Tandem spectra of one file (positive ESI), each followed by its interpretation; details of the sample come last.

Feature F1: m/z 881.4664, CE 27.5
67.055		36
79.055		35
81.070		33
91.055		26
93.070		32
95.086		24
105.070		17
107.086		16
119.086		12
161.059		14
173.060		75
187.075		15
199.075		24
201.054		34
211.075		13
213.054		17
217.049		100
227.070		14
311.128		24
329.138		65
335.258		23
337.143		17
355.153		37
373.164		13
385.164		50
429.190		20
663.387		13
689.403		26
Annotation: Low-mass fragments fit 119.086 C9H11+, 107.086 C8H11+, 105.070 C8H9+, 95.086 C7H11+, 93.070 C7H9+, 91.055 C7H7+, 81.070 C6H9+, 79.055 C6H7+, 67.055 C5H7+. Commonly read as 91.055 (benzyl or tropylium), though other structures fit.

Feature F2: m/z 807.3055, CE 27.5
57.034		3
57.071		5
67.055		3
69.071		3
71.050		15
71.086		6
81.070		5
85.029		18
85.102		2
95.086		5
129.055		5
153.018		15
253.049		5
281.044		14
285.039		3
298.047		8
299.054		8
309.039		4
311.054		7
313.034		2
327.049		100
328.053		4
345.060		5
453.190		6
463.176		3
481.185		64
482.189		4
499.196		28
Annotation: Low-mass fragments fit 95.086 C7H11+, 85.029 C4H5O2+, 71.086 C5H11+, 71.050 C4H7O+.

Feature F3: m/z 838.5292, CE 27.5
67.055		75 [C5H7+]
69.071		27 [C5H9+]
79.055		60 [C6H7+]
81.070		86 [C6H9+]
91.055		99 [C7H7+]
93.070		69 [C7H9+]
95.049		18 [C6H7O+]
95.086		46 [C7H11+]
105.070		97 [C8H9+]
107.086		57 [C8H11+]
109.101		57 [C8H13+]
117.070		26 [C9H9+]
119.086		54 [C9H11+]
121.101		24 [C9H13+]
131.085		33 [C10H11+]
133.101		100 [C10H13+]
135.117		18 [C10H15+]
145.101		27 [C11H13+]
147.117		32 [C11H15+]
151.111		31 [C10H15O+]
159.117		21 [C12H15+]
241.195		22 [C18H25+]
253.143		76 [C14H21O4+]
259.205		52 [C18H27O+]
333.242		56 [C21H33O3+]
365.232		31 [C21H33O5+]
529.351		22
623.429		53
Annotation: Best ion formula, uncertain: C45H76NO13+. (p = 0.56).

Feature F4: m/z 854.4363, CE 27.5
67.055		23 [C5H7+]
79.055		26 [C6H7+]
81.034		78 [C5H5O+]
81.070		27 [C6H9+]
83.050		16 [C5H7O+]
83.086		30 [C6H11+]
85.029		36 [C4H5O2+]
91.055		32 [C7H7+]
93.070		17 [C7H9+]
95.049		31 [C6H7O+]
95.086		10 [C7H11+]
105.070		23 [C8H9+]
111.081		12 [C7H11O+]
119.086		23 [C9H11+]
121.101		10 [C9H13+]
129.070		14 [C10H9+]
131.085		14 [C10H11+]
133.101		14 [C10H13+]
147.117		19 [C11H15+]
157.101		19 [C12H13+]
175.111		20 [C12H15O+]
193.122		58 [C12H17O2+]
211.133		80 [C12H19O3+]
267.159		48 [C15H23O4+]
285.169		82 [C15H25O5+]
459.273		37 [C27H39O6+]
477.284		39 [C27H41O7+]
495.294		100 [C27H43O8+]
Annotation: Best ion formula, uncertain: C39H68NO19+. (p = 0.63).

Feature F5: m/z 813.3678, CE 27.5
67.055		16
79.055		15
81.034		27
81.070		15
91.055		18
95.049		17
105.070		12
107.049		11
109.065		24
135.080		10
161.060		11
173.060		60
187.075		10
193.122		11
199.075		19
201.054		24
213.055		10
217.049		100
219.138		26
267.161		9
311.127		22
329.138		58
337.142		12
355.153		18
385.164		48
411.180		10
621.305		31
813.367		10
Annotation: Low-mass fragments fit 135.080 C9H11O+, 109.065 C7H9O+, 107.049 C7H7O+, 105.070 C8H9+, 95.049 C6H7O+, 91.055 C7H7+, 81.070 C6H9+, 81.034 C5H5O+, 79.055 C6H7+, 67.055 C5H7+. Commonly read as 91.055 (benzyl or tropylium), though other structures fit.

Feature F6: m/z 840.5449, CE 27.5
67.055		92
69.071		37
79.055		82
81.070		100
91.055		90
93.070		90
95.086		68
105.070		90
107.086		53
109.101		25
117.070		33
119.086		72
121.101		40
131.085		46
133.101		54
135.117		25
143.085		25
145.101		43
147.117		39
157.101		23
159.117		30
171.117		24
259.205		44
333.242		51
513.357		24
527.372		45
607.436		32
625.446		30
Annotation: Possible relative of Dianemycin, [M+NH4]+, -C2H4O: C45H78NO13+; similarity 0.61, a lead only. Low-mass fragments fit 171.117 C13H15+, 159.117 C12H15+, 157.101 C12H13+, 147.117 C11H15+, 145.101 C11H13+, 143.085 C11H11+, 135.117 C10H15+, 133.101 C10H13+, 131.085 C10H11+, 121.101 C9H13+, 119.086 C9H11+, 117.070 C9H9+, 109.101 C8H13+, 107.086 C8H11+, 105.070 C8H9+, 95.086 C7H11+, 93.070 C7H9+, 91.055 C7H7+, 81.070 C6H9+, 79.055 C6H7+, 69.071 C5H9+, 67.055 C5H7+. Commonly read as 91.055 (benzyl or tropylium), though other structures fit.

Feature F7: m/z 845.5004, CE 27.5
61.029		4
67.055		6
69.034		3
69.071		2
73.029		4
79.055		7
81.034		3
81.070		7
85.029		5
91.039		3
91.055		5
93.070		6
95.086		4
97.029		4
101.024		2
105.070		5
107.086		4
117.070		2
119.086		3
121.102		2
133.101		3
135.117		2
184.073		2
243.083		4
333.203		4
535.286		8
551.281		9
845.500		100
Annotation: Low-mass fragments fit 135.117 C10H15+, 133.101 C10H13+, 121.102 C9H13+, 119.086 C9H11+, 117.070 C9H9+, 107.086 C8H11+, 105.070 C8H9+, 101.024 C4H5O3+, 97.029 C5H5O2+, 95.086 C7H11+, 93.070 C7H9+, 91.055 C7H7+, 91.039 C3H7O3+, 85.029 C4H5O2+, 81.070 C6H9+, 81.034 C5H5O+, 79.055 C6H7+, 73.029 C3H5O2+, 69.071 C5H9+, 67.055 C5H7+. Commonly read as 91.055 (benzyl or tropylium), though other structures fit.

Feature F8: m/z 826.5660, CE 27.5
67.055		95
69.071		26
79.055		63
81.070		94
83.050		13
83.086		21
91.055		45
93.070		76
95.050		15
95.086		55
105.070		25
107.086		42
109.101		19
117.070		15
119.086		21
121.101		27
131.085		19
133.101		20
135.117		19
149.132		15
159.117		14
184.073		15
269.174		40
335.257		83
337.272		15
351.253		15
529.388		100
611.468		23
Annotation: Low-mass fragments fit 159.117 C12H15+, 149.132 C11H17+, 135.117 C10H15+, 133.101 C10H13+, 131.085 C10H11+, 121.101 C9H13+, 119.086 C9H11+, 117.070 C9H9+, 109.101 C8H13+, 107.086 C8H11+, 105.070 C8H9+, 95.086 C7H11+, 95.050 C6H7O+, 93.070 C7H9+, 91.055 C7H7+, 83.086 C6H11+, 83.050 C5H7O+, 81.070 C6H9+, 79.055 C6H7+, 69.071 C5H9+, 67.055 C5H7+. Commonly read as 91.055 (benzyl or tropylium), though other structures fit.

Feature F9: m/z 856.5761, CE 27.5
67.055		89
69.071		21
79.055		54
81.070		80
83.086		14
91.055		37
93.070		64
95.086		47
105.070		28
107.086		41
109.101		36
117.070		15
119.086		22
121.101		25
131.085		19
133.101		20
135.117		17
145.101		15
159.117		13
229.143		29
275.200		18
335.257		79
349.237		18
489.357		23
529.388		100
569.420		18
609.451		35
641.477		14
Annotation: Low-mass fragments fit 159.117 C12H15+, 145.101 C11H13+, 135.117 C10H15+, 133.101 C10H13+, 131.085 C10H11+, 121.101 C9H13+, 119.086 C9H11+, 117.070 C9H9+, 109.101 C8H13+, 107.086 C8H11+, 105.070 C8H9+, 95.086 C7H11+, 93.070 C7H9+, 91.055 C7H7+, 83.086 C6H11+, 81.070 C6H9+, 79.055 C6H7+, 69.071 C5H9+, 67.055 C5H7+. Commonly read as 91.055 (benzyl or tropylium), though other structures fit.

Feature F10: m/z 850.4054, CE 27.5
61.029		5 [C2H5O2+]
67.055		7 [C5H7+]
79.055		11 [C6H7+]
81.034		7 [C5H5O+]
81.070		9 [C6H9+]
83.013		5 [C4H3O2+]
83.050		7 [C5H7O+]
83.086		5 [C6H11+]
85.029		8 [C4H5O2+]
91.055		7 [C7H7+]
93.070		14 [C7H9+]
95.050		4 [C6H7O+]
95.086		4 [C7H11+]
97.029		5 [C5H5O2+]
105.070		5 [C8H9+]
107.049		5 [C7H7O+]
107.086		7 [C8H11+]
109.065		5 [C7H9O+]
117.070		5 [C9H9+]
119.086		6 [C9H11+]
121.101		5 [C9H13+]
123.080		6 [C8H11O+]
135.117		9 [C10H15+]
145.101		11 [C11H13+]
163.112		18 [C11H15O+]
209.117		5 [C12H17O3+]
283.154		100 [C15H23O5+]
491.263		59 [C27H39O8+]
Annotation: Ion C39H64NO19+, likely [M+NH4]+ of C39H60O19; structure open. (p = 0.81).

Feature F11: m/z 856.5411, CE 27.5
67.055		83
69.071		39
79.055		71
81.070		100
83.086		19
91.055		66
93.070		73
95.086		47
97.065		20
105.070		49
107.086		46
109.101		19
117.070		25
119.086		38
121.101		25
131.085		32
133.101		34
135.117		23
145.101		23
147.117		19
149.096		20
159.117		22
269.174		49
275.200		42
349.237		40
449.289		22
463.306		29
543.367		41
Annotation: Low-mass fragments fit 159.117 C12H15+, 149.096 C10H13O+, 147.117 C11H15+, 145.101 C11H13+, 135.117 C10H15+, 133.101 C10H13+, 131.085 C10H11+, 121.101 C9H13+, 119.086 C9H11+, 117.070 C9H9+, 109.101 C8H13+, 107.086 C8H11+, 105.070 C8H9+, 97.065 C6H9O+, 95.086 C7H11+, 93.070 C7H9+, 91.055 C7H7+, 83.086 C6H11+, 81.070 C6H9+, 79.055 C6H7+, 69.071 C5H9+, 67.055 C5H7+. Commonly read as 91.055 (benzyl or tropylium), though other structures fit.

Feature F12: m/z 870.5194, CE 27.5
67.055		50 [C5H7+]
69.070		16 [C5H9+]
71.086		42 [C5H11+]
79.055		37 [C6H7+]
81.034		46 [C5H5O+]
81.070		57 [C6H9+]
83.086		21 [C6H11+]
85.029		18 [C4H5O2+]
85.102		23 [C6H13+]
91.055		42 [C7H7+]
93.070		29 [C7H9+]
95.049		40 [C6H7O+]
95.086		46 [C7H11+]
105.070		27 [C8H9+]
107.086		19 [C8H11+]
119.086		22 [C9H11+]
123.044		19 [C7H7O2+]
155.143		30 [C10H19O+]
193.122		27 [C12H17O2+]
211.133		42 [C12H19O3+]
235.132		100 [C14H19O3+]
285.169		34 [C15H25O5+]
439.305		17 [C25H43O6+]
463.305		76 [C27H43O6+]
501.283		20 [C29H41O7+]
519.293		17
655.420		37
673.430		53 [C39H61O9+]
Annotation: Best ion formula, uncertain: C45H76NO15+. (p = 0.57).

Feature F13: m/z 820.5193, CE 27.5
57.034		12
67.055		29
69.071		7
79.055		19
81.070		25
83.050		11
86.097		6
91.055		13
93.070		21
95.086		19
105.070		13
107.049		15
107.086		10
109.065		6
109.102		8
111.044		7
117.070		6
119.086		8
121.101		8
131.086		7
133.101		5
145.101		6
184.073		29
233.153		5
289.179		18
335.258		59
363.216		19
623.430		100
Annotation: Low-mass fragments fit 145.101 C11H13+, 133.101 C10H13+, 131.086 C10H11+, 121.101 C9H13+, 119.086 C9H11+, 117.070 C9H9+, 111.044 C6H7O2+, 109.102 C8H13+, 109.065 C7H9O+, 107.086 C8H11+, 107.049 C7H7O+, 105.070 C8H9+, 95.086 C7H11+, 93.070 C7H9+, 91.055 C7H7+, 86.097 C5H12N+, 83.050 C5H7O+, 81.070 C6H9+, 79.055 C6H7+, 69.071 C5H9+, 67.055 C5H7+.

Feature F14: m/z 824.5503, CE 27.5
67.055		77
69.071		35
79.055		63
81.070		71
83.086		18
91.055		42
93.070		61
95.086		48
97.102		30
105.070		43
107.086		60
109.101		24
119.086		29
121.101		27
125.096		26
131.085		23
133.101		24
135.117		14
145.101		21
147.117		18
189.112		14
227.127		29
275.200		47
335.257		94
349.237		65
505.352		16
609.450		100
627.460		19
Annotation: Low-mass fragments fit 147.117 C11H15+, 145.101 C11H13+, 135.117 C10H15+, 133.101 C10H13+, 131.085 C10H11+, 125.096 C8H13O+, 121.101 C9H13+, 119.086 C9H11+, 109.101 C8H13+, 107.086 C8H11+, 105.070 C8H9+, 97.102 C7H13+, 95.086 C7H11+, 93.070 C7H9+, 91.055 C7H7+, 83.086 C6H11+, 81.070 C6H9+, 79.055 C6H7+, 69.071 C5H9+, 67.055 C5H7+. Commonly read as 91.055 (benzyl or tropylium), though other structures fit.

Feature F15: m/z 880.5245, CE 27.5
61.029		7 [C2H5O2+]
67.055		10 [C5H7+]
69.071		8 [C5H9+]
71.086		18 [C5H11+]
79.055		9 [C6H7+]
81.034		6 [C5H5O+]
81.070		16 [C6H9+]
83.086		12 [C6H11+]
85.029		12 [C4H5O2+]
85.102		10 [C6H13+]
91.039		7 [C3H7O3+]
91.055		4 [C7H7+]
93.070		12 [C7H9+]
95.086		20 [C7H11+]
97.029		7 [C5H5O2+]
107.049		5 [C7H7O+]
107.086		8 [C8H11+]
109.101		6 [C8H13+]
119.086		5 [C9H11+]
121.101		6 [C9H13+]
135.117		16 [C10H15+]
145.101		12 [C11H13+]
163.111		24 [C11H15O+]
227.127		13 [C12H19O4+]
283.153		83 [C15H23O5+]
313.273		93 [C19H37O3+]
521.383		100 [C31H53O6+]
522.385		5
Annotation: Ion C43H78NO17+, likely [M+NH4]+ of C43H74O17; structure open. (p = 0.77).

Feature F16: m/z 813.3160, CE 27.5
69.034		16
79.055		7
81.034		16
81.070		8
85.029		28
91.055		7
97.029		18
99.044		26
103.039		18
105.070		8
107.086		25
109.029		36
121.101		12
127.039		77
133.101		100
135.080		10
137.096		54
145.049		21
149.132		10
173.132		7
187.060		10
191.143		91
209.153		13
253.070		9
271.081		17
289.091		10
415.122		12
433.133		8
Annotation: Low-mass fragments fit 173.132 C13H17+, 149.132 C11H17+, 133.101 C10H13+, 127.039 C6H7O3+, 121.101 C9H13+, 109.029 C6H5O2+, 107.086 C8H11+, 105.070 C8H9+, 103.039 C4H7O3+, 99.044 C5H7O2+, 97.029 C5H5O2+, 91.055 C7H7+, 85.029 C4H5O2+, 81.070 C6H9+, 81.034 C5H5O+, 79.055 C6H7+, 69.034 C4H5O+.

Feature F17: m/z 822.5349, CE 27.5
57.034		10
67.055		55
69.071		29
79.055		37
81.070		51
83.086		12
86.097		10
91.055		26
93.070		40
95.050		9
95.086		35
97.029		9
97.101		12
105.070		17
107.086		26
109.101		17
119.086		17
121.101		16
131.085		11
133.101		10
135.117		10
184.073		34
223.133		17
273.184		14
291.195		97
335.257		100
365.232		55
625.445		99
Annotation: Low-mass fragments fit 135.117 C10H15+, 133.101 C10H13+, 131.085 C10H11+, 121.101 C9H13+, 119.086 C9H11+, 109.101 C8H13+, 107.086 C8H11+, 105.070 C8H9+, 97.101 C7H13+, 97.029 C5H5O2+, 95.086 C7H11+, 95.050 C6H7O+, 93.070 C7H9+, 91.055 C7H7+, 86.097 C5H12N+, 83.086 C6H11+, 81.070 C6H9+, 79.055 C6H7+, 69.071 C5H9+, 67.055 C5H7+. Commonly read as 91.055 (benzyl or tropylium), though other structures fit.

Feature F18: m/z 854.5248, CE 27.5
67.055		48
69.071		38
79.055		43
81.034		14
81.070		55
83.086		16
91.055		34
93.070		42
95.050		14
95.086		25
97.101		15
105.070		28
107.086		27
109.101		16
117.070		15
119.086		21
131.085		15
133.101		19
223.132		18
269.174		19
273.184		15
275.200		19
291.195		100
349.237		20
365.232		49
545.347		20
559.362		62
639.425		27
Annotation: Low-mass fragments fit 133.101 C10H13+, 131.085 C10H11+, 119.086 C9H11+, 117.070 C9H9+, 109.101 C8H13+, 107.086 C8H11+, 105.070 C8H9+, 97.101 C7H13+, 95.086 C7H11+, 95.050 C6H7O+, 93.070 C7H9+, 91.055 C7H7+, 83.086 C6H11+, 81.070 C6H9+, 81.034 C5H5O+, 79.055 C6H7+, 69.071 C5H9+, 67.055 C5H7+. Commonly read as 91.055 (benzyl or tropylium), though other structures fit.

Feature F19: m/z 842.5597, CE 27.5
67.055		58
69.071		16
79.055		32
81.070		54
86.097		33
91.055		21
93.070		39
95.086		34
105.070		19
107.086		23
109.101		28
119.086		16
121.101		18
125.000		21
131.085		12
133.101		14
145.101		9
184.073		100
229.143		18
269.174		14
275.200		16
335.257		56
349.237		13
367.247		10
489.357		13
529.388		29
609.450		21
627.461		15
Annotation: Low-mass fragments fit 145.101 C11H13+, 133.101 C10H13+, 131.085 C10H11+, 121.101 C9H13+, 119.086 C9H11+, 109.101 C8H13+, 107.086 C8H11+, 105.070 C8H9+, 95.086 C7H11+, 93.070 C7H9+, 91.055 C7H7+, 86.097 C5H12N+, 81.070 C6H9+, 79.055 C6H7+, 69.071 C5H9+, 67.055 C5H7+. Commonly read as 91.055 (benzyl or tropylium), though other structures fit.

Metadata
Species named by the depositors: Houttuynia cordata
Mass spectrometer: Q Exactive
Project: Reference metabolome of Houttuynia cordata, several tissues, redundant spectra removed
